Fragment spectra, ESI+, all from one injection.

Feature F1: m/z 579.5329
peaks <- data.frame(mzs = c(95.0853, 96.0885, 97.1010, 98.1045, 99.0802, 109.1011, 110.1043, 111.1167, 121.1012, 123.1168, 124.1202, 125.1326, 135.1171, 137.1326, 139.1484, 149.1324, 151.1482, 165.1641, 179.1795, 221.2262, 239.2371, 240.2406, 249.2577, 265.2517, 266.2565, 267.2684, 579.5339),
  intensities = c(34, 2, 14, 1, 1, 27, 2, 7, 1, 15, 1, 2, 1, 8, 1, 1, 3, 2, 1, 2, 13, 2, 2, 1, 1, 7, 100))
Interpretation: Best ion formula, uncertain: C37H71O4+. Retention 28.8 min.
Peak assignments: 95.0853 C7H11+ | 97.1010 C7H13+ | 109.1011 C8H13+ | 111.1167 C8H15+ | 123.1168 C9H15+ | 125.1326 C9H17+ | 135.1171 C10H15+ | 137.1326 C10H17+ | 151.1482 C11H19+ | 165.1641 C12H21+ | 221.2262 C16H29+ | 239.2371 C16H31O+ | 249.2577 C18H33+ | 267.2684 C18H35O+ | 579.5339 precursor

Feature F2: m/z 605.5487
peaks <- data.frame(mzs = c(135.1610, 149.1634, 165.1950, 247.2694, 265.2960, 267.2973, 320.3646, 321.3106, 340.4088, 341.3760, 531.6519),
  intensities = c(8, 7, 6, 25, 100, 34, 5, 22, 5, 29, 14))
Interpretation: The ion is C39H73O4+. This scan alone may not settle the call. Retention 28.9 min.

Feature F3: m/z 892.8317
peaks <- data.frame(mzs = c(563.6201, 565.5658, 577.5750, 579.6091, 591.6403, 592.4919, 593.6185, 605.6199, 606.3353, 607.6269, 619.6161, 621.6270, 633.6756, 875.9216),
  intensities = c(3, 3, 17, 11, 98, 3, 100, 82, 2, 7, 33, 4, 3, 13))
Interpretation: Best ion formula, uncertain: C56H110NO6+. Retention 29.2 min.

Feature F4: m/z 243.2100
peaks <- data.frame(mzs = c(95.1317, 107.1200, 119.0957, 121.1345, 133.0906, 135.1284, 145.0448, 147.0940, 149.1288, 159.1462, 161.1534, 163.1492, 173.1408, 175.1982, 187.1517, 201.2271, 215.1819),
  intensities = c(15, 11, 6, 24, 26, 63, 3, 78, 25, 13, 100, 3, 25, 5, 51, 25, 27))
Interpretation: The ion is C18H27+. This scan alone may not settle the call. Much of the strong signal is not assigned to this ion. Retention 28.6 min.

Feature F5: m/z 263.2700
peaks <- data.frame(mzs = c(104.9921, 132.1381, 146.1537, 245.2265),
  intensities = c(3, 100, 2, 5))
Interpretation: Best ion formula, uncertain: C14H35N2O2+. Retention 29.0 min.
Peak assignments: 132.1381 C7H18NO+

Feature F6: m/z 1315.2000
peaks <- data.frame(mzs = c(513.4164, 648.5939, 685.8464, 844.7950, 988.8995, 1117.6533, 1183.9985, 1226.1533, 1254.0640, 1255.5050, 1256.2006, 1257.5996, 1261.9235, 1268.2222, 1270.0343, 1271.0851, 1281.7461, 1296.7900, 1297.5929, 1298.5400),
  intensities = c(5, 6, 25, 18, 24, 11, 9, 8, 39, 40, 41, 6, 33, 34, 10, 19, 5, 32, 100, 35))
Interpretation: Best ion formula, uncertain: C90H156NO4+. This ion alone may not settle the call. Retention 28.6 min.

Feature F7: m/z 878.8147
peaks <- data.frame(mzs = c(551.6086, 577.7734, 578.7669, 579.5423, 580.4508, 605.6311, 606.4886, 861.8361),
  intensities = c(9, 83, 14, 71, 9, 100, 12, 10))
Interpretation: Best ion formula, uncertain: C55H108NO6+. This scan alone may not settle the call. Retention 28.7 min.

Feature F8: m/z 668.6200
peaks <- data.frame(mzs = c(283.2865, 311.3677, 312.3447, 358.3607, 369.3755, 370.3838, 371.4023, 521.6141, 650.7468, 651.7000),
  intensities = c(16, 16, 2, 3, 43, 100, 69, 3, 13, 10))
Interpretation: Best ion formula, uncertain: C41H82NO5+. This scan alone may not settle the call. Retention 28.7 min.

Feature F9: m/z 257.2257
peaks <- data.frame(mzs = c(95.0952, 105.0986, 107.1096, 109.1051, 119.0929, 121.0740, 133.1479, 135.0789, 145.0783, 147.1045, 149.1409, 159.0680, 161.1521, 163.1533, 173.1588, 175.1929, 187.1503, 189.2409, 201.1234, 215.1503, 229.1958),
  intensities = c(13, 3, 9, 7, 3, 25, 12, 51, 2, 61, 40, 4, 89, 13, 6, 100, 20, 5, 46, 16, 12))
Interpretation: The ion is C19H29+. This scan alone may not settle the call. Much of the strong signal is not assigned to this ion. Retention 28.6 min.

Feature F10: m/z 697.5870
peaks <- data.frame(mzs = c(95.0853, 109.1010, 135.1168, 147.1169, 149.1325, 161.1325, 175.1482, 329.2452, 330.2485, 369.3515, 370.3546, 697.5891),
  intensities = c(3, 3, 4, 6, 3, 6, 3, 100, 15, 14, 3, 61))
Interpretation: C47H78NaO2+; most likely C47H78O2 as [M+Na]+. No structure assigned. Retention 28.7 min.
Peak assignments: 147.1169 C11H15+ | 161.1325 C12H17+ | 329.2452 C20H34NaO2+ | 369.3515 C27H45+ | 697.5891 precursor

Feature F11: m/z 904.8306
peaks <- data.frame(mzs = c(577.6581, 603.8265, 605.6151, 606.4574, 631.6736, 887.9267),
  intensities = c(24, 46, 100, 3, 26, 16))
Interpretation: Best ion formula, uncertain: C57H110NO6+. Retention 28.7 min.

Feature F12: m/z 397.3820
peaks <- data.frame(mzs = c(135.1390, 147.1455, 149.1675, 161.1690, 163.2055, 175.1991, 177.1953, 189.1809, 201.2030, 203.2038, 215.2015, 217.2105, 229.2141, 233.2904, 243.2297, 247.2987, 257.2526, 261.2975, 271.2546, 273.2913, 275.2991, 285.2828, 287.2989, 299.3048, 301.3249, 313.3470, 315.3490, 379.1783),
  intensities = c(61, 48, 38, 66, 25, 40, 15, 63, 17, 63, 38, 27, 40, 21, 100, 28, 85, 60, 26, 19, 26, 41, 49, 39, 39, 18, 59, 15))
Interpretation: Best ion formula, uncertain: C29H49+. This scan alone may not settle the call. Much of the strong signal is not assigned to this ion. Retention 29.1 min.

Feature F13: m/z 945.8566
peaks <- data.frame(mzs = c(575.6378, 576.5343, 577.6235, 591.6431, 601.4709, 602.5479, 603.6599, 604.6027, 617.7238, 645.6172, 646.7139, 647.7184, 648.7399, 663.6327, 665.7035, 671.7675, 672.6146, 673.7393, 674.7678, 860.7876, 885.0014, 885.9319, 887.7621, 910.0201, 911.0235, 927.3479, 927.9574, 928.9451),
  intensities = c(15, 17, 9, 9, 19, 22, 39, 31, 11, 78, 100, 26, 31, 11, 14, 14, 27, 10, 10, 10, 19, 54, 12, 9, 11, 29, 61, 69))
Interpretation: Best ion formula, uncertain: C59H113N2O6+. This ion alone may not settle the call. Retention 28.9 min.

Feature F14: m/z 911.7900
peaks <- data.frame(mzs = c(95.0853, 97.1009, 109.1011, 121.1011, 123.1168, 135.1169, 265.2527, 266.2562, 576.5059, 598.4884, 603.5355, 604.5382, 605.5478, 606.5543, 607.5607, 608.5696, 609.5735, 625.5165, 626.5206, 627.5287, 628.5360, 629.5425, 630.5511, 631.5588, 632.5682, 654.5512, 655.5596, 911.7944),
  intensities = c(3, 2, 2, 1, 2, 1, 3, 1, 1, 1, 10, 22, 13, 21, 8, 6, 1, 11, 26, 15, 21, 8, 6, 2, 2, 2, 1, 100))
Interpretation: Best ion formula, uncertain: C57H106NaO6+. What was isolated is the M+2 isotope of that ion. Retention 29.0 min.

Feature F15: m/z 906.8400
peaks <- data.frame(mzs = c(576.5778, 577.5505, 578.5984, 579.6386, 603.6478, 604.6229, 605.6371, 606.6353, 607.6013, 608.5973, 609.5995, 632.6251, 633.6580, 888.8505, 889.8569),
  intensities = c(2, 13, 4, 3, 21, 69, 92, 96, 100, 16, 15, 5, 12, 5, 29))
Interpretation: Best ion formula, uncertain: C57H110NO6+. What was isolated is the M+2 isotope of that ion. Retention 28.9 min.

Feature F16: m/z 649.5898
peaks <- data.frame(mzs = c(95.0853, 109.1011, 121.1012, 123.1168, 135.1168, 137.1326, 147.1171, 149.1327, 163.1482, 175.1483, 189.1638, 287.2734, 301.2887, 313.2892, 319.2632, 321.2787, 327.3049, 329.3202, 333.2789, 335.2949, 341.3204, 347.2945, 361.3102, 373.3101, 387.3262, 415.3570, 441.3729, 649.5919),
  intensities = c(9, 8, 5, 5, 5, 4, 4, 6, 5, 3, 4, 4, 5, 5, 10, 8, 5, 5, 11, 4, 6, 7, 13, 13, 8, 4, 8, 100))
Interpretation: Tentatively the lipid CE 18:2 (C45H76O2, [M+H]+). Retention 28.6 min.
Peak assignments: 95.0853 C7H11+ | 109.1011 C8H13+ | 121.1012 C9H13+ | 123.1168 C9H15+ | 135.1168 C10H15+ | 137.1326 C10H17+ | 147.1171 C11H15+ | 149.1327 C11H17+ | 163.1482 C12H19+ | 175.1483 C13H19+ | 189.1638 C14H21+ | 287.2734 C21H35+ | 301.2887 C22H37+ | 313.2892 C23H37+ | 319.2632 C21H35O2+ | 321.2787 C21H37O2+ | 327.3049 C24H39+ | 329.3202 C24H41+ | 333.2789 C22H37O2+ | 335.2949 C22H39O2+ | 341.3204 C25H41+ | 347.2945 C23H39O2+ | 361.3102 C24H41O2+ | 373.3101 C25H41O2+ | 387.3262 C26H43O2+ | 415.3570 C28H47O2+ | 441.3729 C30H49O2+ | 649.5919 precursor

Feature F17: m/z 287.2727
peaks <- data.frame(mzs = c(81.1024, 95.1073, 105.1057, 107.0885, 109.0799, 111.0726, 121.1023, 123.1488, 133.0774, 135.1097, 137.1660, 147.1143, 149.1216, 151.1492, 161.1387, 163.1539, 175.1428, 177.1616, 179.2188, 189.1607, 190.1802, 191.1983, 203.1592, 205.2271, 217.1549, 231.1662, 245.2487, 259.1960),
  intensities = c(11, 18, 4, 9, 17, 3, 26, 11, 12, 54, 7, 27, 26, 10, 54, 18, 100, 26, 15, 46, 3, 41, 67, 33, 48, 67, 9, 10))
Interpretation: The ion is C21H35+. This scan alone may not settle the call. Much of the strong signal is not assigned to this ion. Retention 28.6 min.

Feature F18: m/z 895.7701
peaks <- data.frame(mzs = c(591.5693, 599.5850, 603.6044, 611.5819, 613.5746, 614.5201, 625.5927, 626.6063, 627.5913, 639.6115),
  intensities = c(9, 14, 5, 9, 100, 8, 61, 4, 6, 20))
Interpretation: C56H104NaO6+; most likely C56H104O6 as [M+Na]+. No structure assigned. Class: Glycerolipids. This scan alone may not settle the call. Retention 28.5 min.
Peak assignments: 603.6044 C39H80NaO2+ | 613.5746 C38H77O5+ | 625.5927 C43H77O2+ | 627.5913 C39H79O5+

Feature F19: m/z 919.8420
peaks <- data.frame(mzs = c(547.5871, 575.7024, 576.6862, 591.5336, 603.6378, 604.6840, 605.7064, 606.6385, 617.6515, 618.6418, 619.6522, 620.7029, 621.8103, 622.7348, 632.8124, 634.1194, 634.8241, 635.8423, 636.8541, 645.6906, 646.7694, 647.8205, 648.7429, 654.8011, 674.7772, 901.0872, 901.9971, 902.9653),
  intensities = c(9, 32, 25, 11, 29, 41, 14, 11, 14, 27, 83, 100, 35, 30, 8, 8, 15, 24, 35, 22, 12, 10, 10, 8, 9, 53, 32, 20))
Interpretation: Best ion formula, uncertain: C57H111N2O6+. This ion alone may not settle the call. Retention 28.8 min.

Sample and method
Acquired on: LTQ Velos ETD
Method: LC-MS/MS lipidomics, positive mode
Run type: pooled QC
Title: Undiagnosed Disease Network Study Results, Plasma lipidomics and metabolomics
